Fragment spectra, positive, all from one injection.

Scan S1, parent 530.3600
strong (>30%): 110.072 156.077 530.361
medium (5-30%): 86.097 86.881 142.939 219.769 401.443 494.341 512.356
Likely His-CDCA, CC(CCC(=O)NC(Cc1cnc[nH]1)C(=O)O)C1CCC2C3C(O)CC4CC(O)CCC4(C)C3CCC12C or a close isomer (C30H47N3O5, [M+H]+). Likely class: Steroids and steroid derivatives. (p = 0.82). tR 4.4 min.
Peak assignments: 86.097 C5H12N+; 110.072 C5H8N3+; 156.077 C6H10N3O2+; 530.361 C30H48N3O5+ precursor

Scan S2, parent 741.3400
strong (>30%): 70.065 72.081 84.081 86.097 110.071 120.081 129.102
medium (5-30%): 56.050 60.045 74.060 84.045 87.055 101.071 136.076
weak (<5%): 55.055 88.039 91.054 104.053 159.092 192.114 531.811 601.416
Low-mass fragments fit 136.076 C8H10NO+, 129.102 C6H13N2O+, 120.081 C8H10N+, 110.071 C5H8N3+, 101.071 C4H9N2O+, 87.055 C3H7N2O+, 86.097 C5H12N+, 84.081 C5H10N+, 84.045 C4H6NO+, 74.060 C3H8NO+, 72.081 C4H10N+, 70.065 C4H8N+, 60.045 C2H6NO+, 56.050 C3H6N+. Often a marker: 136.076 (tyrosine immonium), 120.081 (phenylalanine immonium), 110.071 (histidine immonium); isomers are possible. Tentative formulas, best first: C30H53N4O17+ (score 0.38, explains 95%). tR 4.9 min.

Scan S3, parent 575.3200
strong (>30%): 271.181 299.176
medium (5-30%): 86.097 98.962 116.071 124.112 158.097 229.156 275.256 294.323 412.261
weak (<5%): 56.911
Low-mass fragments fit 158.097 C11H12N+, 124.112 C8H14N+, 116.071 C5H10NO2+, 86.097 C5H12N+. tR 5.5 min.

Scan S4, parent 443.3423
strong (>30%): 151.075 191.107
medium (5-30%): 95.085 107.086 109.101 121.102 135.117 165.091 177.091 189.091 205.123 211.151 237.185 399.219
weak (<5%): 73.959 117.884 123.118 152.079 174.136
Low-mass fragments fit 135.117 C10H15+, 121.102 C9H13+, 109.101 C8H13+, 107.086 C8H11+, 95.085 C7H11+. tR 7.6 min.

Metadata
Organism or sample type: Mus musculus
Acquired on: Q Exactive
Run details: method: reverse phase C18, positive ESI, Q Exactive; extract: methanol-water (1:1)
Study: ABX 3D Mouse Plates 1-16
Keywords: 3DMouse
